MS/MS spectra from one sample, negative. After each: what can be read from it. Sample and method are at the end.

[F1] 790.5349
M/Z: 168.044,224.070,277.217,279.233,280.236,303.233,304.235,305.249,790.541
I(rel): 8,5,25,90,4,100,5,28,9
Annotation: Ion C45H77NO8P-, likely [M-H]- of C45H78NO8P; structure open. Likely class: Glycerophospholipids. Observed at 9.1 min. Collision energy 30.
Peak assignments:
790.541: C45H77NO8P- precursor
305.249: C20H33O2-
303.233: C20H31O2-
279.233: C18H31O2-
277.217: C18H29O2-
224.070: C7H15NO5P-
168.044: C4H11NO4P-
Possible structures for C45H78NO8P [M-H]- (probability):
PE-NMe2(20:4(5Z,8Z,11Z,14Z)/18:2(9Z,12Z)), CCCCCC=CCC=CCC=CCC=CCCCC(=O)OCC(COP(=O)(O)OCCN(C)C)OC(=O)CCCCCCCC=CCC=CCCCCC, p=30%
PE-NMe2(18:2(9Z,12Z)/20:4(5Z,8Z,11Z,14Z)), CCCCCC=CCC=CCC=CCC=CCCCC(=O)OC(COC(=O)CCCCCCCC=CCC=CCCCCC)COP(=O)(O)OCCN(C)C, p=29%
not listed, p=41%

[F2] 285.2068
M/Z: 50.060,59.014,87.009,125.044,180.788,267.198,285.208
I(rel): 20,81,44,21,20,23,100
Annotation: Ion formula C16H29O4-; adduct and structure open. A better scan would help confirm this. The spectrum may be mixed. Observed at 9.1 min. Collision energy 30.
Peak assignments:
285.208: C16H29O4- precursor
87.009: C3H3O3-
59.014: C2H3O2-

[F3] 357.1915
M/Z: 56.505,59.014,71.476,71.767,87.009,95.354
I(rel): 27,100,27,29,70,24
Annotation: Ion formula C18H29O7-; adduct and structure open. Observed at 8.8 min. Collision energy 30.
Peak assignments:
87.009: C3H3O3-
59.014: C2H3O2-

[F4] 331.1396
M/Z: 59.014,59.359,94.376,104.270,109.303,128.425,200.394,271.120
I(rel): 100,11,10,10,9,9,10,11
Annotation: Ion formula C15H23O8-; adduct and structure open. Observed at 8.9 min. Collision energy 30.
Peak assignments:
59.014: C2H3O2-

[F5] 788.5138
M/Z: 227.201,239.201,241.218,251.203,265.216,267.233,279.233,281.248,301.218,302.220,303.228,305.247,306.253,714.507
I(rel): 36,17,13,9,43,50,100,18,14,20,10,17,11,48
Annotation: Likely the lipid PE 40:8 (C45H74NO8P, [M-H]-). The selected precursor is its M+2 isotope peak. The spectrum may be mixed. Observed at 9.1 min. Collision energy 30.

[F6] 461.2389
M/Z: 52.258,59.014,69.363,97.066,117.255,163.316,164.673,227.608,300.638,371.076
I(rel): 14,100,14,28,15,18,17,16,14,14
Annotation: Tentative composition C22H37O10-. The spectrum may be mixed. Observed at 9.1 min. Collision energy 30.
Peak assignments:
97.066: C6H9O-
59.014: C2H3O2-

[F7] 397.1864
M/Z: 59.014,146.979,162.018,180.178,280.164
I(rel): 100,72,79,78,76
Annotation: Tentative composition C20H29O8-. Another ion of the same compound would help confirm this. The spectrum may be mixed. Observed at 9.1 min. Collision energy 30.

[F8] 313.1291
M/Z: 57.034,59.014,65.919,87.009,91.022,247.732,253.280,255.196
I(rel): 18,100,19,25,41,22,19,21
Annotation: Tentative composition C15H21O7-. A better scan would help confirm this. The spectrum may be mixed. Observed at 8.9 min. Collision energy 30.
Peak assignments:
87.009: C3H3O3-
59.014: C2H3O2-
57.034: C3H5O-

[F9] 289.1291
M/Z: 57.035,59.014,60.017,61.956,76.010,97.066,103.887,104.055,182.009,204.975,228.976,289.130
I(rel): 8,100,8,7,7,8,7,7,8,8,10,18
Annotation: Ion formula C13H21O7-; adduct and structure open. A better scan would help confirm this. The spectrum may be mixed. Observed at 9.2 min. Collision energy 30.
Peak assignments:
289.130: C13H21O7- precursor
97.066: C6H9O-
59.014: C2H3O2-
57.035: C3H5O-

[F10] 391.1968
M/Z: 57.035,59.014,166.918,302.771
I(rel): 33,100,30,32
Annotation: Tentative composition C18H31O9-. Observed at 8.8 min. Collision energy 30.
Peak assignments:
59.014: C2H3O2-
57.035: C3H5O-

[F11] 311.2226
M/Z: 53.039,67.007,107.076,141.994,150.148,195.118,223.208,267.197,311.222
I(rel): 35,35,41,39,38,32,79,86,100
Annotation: Tentative composition C18H31O4-. The spectrum may be mixed. Observed at 9.2 min. Collision energy 30.

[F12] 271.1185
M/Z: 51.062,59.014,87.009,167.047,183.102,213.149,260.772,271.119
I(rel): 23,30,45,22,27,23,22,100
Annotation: Ion formula C13H19O6-; adduct and structure open. A better scan would help confirm this. Observed at 9.0 min. Collision energy 30.
Peak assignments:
271.119: C13H19O6- precursor
183.102: C10H15O3- (C3H4O3 lost)
87.009: C3H3O3-
59.014: C2H3O2-

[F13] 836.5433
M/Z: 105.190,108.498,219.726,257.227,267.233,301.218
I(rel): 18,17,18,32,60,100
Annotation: Tentative composition C46H79NO10P-. Observed at 8.9 min. Collision energy 30.
Peak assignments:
301.218: C20H29O2-
267.233: C17H31O2-
257.227: C19H29-

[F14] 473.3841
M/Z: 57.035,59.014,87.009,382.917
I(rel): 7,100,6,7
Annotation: Tentative composition C27H53O6-. The spectrum may be mixed. Observed at 8.9 min. Collision energy 30.
Peak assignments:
87.009: C3H3O3-
59.014: C2H3O2-
57.035: C3H5O-

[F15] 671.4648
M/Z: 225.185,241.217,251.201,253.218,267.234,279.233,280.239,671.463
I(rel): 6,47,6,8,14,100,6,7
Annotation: [M-H]- of C37H69O8P; a weak lead is CCCCCC=CCC=CCCCCCCCC(=O)OC(COC(=O)CCCCCCCCCCCCCC)COP(=O)(O)OC or something close to it. Likely class: Glycerophospholipids. Observed at 8.7 min. Collision energy 30.
Peak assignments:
671.463: C37H68O8P- precursor
279.233: C18H31O2-
253.218: C16H29O2-
251.201: C16H27O2-
241.217: C15H29O2-
225.185: C14H25O2-
Possible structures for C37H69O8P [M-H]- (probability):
CCCCCC=CCC=CCCCCCCCC(=O)OC(COC(=O)CCCCCCCCCCCCCC)COP(=O)(O)OC, p=36%
CCCCCCC=CCCCCCCCC(=O)OCC(COP(=O)(O)OC)OC(=O)CCCCCCCC=CCCCCCCC, p=3%
CCCCCC=CCC=CCCCCCCCC(=O)OCC(COP(=O)(O)OC)OC(=O)CCCCCCCCCCCCCC (in silico), p=3%
not listed, p=58%

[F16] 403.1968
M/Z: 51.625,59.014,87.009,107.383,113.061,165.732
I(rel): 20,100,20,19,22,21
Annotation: Ion formula C19H31O9-; adduct and structure open. The spectrum may be mixed. Observed at 8.8 min. Collision energy 30.
Peak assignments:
113.061: C6H9O2-
87.009: C3H3O3-
59.014: C2H3O2-

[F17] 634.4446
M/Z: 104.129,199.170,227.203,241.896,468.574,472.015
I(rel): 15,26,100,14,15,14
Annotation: A weak lead: PE 28:0, C33H66NO8P, [M-H]-. Observed at 8.9 min. Collision energy 30.
Peak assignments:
227.203: C14H27O2-
199.170: C12H23O2-

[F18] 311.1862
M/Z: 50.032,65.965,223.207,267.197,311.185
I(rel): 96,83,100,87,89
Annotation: Ion C17H27O5-, likely [M-H]- of C17H28O5; structure open. The spectrum may be mixed. Observed at 9.0 min. Collision energy 30.
Peak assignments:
311.185: C17H27O5- precursor
267.197: C16H27O3- (CO2 lost)
223.207: C15H27O- (C2O4 lost)
Possible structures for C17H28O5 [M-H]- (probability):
COC(C)(C)CCCC(C)CC=C(C(=O)O)C(C)=CC(=O)O, p=48%
not listed, p=52%

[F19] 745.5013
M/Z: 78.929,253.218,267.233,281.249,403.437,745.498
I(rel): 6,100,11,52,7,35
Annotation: Ion C40H74O10P-, likely [M-H]- of C40H75O10P; structure open. Likely class: Glycerophospholipids. Observed at 8.9 min. Collision energy 30.
Peak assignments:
745.498: C40H74O10P- precursor
281.249: C18H33O2-
267.233: C17H31O2-
253.218: C16H29O2-

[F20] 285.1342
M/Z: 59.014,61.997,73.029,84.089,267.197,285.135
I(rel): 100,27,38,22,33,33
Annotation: Tentative composition C14H21O6-. The spectrum may be mixed. Observed at 9.1 min. Collision energy 30.
Peak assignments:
285.135: C14H21O6- precursor
73.029: C3H5O2-
59.014: C2H3O2-

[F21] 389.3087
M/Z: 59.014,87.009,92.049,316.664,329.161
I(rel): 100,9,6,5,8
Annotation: Candidate ion formulas, none certain: C22H45O3S- (score 0.18, explains 64%). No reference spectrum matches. The spectrum may be mixed. Observed at 9.2 min. Collision energy 30.

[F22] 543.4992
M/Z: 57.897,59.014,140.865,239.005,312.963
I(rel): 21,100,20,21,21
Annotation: Candidate ion formulas, none certain: C33H67O5- (score 0.34, explains 35%). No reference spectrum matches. The spectrum may be mixed. Observed at 9.2 min. Collision energy 30.

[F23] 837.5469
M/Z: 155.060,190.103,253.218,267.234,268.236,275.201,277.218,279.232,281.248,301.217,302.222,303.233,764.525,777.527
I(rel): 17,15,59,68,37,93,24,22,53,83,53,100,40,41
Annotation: Tentative composition C46H79NO10P-. Likely class: Glycerophospholipids. The selected precursor is its M+1 isotope peak. Observed at 8.9 min. Collision energy 30.

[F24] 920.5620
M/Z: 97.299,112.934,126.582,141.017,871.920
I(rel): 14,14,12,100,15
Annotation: Tentative composition C48H84NNaO12P-. Another ion of the same compound would help confirm this. Observed at 9.2 min. Collision energy 30.
Peak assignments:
141.017: C4H6NaO4-

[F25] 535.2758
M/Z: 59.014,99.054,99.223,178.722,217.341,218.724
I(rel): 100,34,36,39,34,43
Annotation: Tentative composition C25H43O12-. Another ion of the same compound would help confirm this. Much of the strong signal is not assigned to this ion. Observed at 8.9 min. Collision energy 30.

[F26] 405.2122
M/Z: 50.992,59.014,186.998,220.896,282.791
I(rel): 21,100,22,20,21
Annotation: Tentative composition C19H33O9-. The spectrum may be mixed. Observed at 8.9 min. Collision energy 30.
Peak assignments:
59.014: C2H3O2-

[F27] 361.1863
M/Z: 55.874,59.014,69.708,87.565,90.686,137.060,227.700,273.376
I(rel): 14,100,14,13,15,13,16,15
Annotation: Ion formula C17H29O8-; adduct and structure open. A better scan would help confirm this. The spectrum may be mixed. Observed at 9.2 min. Collision energy 30.
Peak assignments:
137.060: C8H9O2-
59.014: C2H3O2-

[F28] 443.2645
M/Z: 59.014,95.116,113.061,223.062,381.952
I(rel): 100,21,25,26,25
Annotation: Tentative composition C23H39O8-. The spectrum may be mixed. Observed at 9.1 min. Collision energy 30.
Peak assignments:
113.061: C6H9O2-
59.014: C2H3O2-

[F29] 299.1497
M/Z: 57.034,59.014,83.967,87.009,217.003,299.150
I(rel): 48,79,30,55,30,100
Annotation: Tentative composition C15H23O6-. The spectrum may be mixed. Observed at 9.2 min. Collision energy 30.
Peak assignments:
299.150: C15H23O6- precursor
87.009: C3H3O3-
59.014: C2H3O2-
57.034: C3H5O-

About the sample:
Organism or sample type: Caenorhabditis elegans
Mass spectrometer: Thermo Orbitrap ID-X Tribrid
Material: whole worms (day 1 adults)
Genotype: wild type
Time: day 1 adult
Medium: NGM plates with OP50, 51 mM NaCl
Method: negative mode lipidomics, C18
Run details: sample source: C.Elegans tissue
Dataset: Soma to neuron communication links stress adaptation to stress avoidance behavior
